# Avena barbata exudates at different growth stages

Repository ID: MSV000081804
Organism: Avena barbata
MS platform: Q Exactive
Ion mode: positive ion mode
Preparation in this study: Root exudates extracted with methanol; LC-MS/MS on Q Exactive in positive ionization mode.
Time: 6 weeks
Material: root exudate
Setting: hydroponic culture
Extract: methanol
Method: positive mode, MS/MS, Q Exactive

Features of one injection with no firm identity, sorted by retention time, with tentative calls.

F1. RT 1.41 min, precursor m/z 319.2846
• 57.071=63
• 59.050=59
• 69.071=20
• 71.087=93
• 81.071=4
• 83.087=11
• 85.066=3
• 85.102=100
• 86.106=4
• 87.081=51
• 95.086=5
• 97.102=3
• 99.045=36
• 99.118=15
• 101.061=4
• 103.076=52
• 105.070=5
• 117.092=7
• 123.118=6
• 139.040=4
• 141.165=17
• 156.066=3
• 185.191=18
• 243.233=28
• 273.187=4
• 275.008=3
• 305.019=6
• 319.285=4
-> Small ions: 141.165 C10H21+, 117.092 C6H13O2+, 103.076 C5H11O2+, 99.118 C7H15+, 99.045 C5H7O2+, 87.081 C5H11O+, 85.102 C6H13+, 83.087 C6H11+, 71.087 C5H11+, 69.071 C5H9+, 59.050 C3H7O+.

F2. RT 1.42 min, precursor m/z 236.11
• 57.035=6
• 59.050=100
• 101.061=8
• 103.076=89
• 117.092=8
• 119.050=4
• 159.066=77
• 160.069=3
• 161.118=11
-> Small ions: 161.118 C8H17O3+, 59.050 C3H7O+, 57.035 C3H5O+.

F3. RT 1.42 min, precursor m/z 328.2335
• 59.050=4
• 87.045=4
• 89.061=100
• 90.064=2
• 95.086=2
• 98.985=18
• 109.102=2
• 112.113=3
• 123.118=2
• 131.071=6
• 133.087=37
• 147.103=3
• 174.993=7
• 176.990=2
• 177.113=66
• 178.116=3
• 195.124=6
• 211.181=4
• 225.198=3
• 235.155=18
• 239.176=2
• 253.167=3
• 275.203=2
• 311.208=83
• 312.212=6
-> Small ions: 89.061 C4H9O2+.

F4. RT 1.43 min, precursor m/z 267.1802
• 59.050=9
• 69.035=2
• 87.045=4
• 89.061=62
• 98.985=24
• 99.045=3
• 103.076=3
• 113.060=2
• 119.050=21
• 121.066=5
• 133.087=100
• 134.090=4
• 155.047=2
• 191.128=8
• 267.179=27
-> Small ions: 89.061 C4H9O2+, 59.050 C3H7O+.

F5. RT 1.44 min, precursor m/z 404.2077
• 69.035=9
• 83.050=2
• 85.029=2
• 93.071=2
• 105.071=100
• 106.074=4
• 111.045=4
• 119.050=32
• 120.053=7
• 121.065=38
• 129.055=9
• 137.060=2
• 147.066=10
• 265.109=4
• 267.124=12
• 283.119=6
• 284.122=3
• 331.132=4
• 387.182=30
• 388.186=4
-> Small ions: 129.055 C6H9O3+, 121.065 C8H9O+, 105.071 C8H9+, 69.035 C4H5O+. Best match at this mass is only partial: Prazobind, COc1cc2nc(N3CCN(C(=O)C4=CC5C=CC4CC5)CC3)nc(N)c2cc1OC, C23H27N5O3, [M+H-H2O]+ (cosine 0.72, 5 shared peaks).

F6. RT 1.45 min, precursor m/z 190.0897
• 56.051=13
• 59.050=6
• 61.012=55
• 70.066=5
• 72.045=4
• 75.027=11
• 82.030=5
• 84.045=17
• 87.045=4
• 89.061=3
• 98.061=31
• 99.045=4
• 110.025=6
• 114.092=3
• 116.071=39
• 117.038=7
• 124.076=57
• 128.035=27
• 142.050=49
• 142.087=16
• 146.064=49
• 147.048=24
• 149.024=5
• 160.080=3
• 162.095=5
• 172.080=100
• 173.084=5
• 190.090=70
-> Small ions: 142.087 C7H12NO2+, 116.071 C5H10NO2+, 98.061 C5H8NO+, 84.045 C4H6NO+, 59.050 C3H7O+.

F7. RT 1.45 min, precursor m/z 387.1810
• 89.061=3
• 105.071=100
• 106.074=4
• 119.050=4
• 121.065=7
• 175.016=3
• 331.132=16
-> Small ions: 121.065 C8H9O+, 105.071 C8H9+.

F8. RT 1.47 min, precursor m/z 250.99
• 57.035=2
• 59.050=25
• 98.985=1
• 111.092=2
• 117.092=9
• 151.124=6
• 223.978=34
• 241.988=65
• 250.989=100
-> Reads as inorganic or metal-containing ion. (p = 0.80)

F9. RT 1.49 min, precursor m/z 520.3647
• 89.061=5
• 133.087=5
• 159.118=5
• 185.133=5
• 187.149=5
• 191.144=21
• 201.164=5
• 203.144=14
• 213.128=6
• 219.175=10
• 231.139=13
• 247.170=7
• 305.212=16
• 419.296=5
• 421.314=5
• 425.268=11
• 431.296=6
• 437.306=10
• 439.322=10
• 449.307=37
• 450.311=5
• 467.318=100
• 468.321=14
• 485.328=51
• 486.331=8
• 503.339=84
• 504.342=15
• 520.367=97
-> Small ions: 89.061 C4H9O2+.

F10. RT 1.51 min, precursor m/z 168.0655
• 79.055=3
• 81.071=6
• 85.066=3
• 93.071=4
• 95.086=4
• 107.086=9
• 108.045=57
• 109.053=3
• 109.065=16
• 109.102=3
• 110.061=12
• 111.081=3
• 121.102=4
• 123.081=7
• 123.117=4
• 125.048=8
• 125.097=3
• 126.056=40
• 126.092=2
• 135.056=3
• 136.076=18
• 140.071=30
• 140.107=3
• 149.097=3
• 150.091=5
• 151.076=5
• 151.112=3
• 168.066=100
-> Small ions: 126.056 C6H8NO2+, 110.061 C6H8NO+, 109.065 C7H9O+, 108.045 C6H6NO+, 93.071 C7H9+, 85.066 C5H9O+, 81.071 C6H9+. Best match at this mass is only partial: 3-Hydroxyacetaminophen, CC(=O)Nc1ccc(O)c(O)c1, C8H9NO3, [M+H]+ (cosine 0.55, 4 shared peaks).

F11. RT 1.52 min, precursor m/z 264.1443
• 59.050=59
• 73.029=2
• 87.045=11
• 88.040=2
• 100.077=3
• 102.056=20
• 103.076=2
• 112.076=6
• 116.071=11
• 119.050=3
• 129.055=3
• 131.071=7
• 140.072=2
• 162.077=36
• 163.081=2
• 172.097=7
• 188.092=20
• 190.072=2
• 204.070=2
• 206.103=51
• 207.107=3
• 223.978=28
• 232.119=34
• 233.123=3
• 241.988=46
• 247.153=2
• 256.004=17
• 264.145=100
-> Small ions: 116.071 C5H10NO2+, 112.076 C6H10NO+, 102.056 C4H8NO2+, 100.077 C5H10NO+, 87.045 C4H7O2+, 59.050 C3H7O+.

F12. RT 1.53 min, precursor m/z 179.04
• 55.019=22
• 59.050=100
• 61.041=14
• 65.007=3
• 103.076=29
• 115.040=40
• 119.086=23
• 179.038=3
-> Small ions: 115.040 C5H7O3+, 103.076 C5H11O2+, 59.050 C3H7O+.

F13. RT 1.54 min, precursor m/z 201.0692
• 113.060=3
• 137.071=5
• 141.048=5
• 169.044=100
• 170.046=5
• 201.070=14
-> Not annotated.

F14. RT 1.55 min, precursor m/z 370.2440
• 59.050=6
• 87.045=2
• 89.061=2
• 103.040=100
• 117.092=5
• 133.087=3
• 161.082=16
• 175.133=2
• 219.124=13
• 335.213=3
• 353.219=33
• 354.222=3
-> Small ions: 103.040 C4H7O3+, 59.050 C3H7O+.

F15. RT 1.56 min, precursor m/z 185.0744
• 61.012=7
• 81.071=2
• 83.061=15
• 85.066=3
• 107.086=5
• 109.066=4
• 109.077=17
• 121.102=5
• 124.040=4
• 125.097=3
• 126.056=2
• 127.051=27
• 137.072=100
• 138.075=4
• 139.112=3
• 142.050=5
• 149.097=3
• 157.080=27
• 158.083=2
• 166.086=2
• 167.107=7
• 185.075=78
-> Small ions: 109.077 C6H9N2+, 83.061 C4H7N2+.

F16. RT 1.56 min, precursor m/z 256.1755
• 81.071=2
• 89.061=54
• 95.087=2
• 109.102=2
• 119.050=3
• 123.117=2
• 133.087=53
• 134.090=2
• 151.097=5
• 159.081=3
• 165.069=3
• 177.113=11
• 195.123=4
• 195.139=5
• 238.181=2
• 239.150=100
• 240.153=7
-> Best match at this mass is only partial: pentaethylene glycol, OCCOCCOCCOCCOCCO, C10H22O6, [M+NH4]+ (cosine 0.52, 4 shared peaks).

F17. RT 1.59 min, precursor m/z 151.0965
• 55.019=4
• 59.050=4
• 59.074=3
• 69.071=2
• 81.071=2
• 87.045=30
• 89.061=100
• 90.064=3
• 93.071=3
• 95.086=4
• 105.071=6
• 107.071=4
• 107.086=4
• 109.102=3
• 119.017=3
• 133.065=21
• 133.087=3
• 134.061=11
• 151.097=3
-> Small ions: 89.061 C4H9O2+.

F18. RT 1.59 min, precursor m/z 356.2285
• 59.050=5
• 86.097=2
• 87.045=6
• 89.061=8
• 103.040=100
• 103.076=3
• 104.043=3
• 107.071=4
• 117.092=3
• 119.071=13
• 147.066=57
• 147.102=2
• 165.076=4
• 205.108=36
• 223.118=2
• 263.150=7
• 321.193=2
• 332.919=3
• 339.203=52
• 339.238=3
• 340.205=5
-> Small ions: 119.071 C5H11O3+, 103.040 C4H7O3+, 89.061 C4H9O2+, 87.045 C4H7O2+, 59.050 C3H7O+.

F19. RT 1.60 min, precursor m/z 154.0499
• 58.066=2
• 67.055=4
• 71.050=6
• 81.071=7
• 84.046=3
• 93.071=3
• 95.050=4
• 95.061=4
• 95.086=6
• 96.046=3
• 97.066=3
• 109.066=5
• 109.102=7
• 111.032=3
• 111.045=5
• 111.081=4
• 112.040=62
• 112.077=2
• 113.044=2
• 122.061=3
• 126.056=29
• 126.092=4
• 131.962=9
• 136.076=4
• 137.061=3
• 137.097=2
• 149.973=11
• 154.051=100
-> Small ions: 126.056 C6H8NO2+, 122.061 C7H8NO+, 112.040 C5H6NO2+, 111.045 C6H7O2+, 95.050 C6H7O+, 71.050 C4H7O+, 67.055 C5H7+.
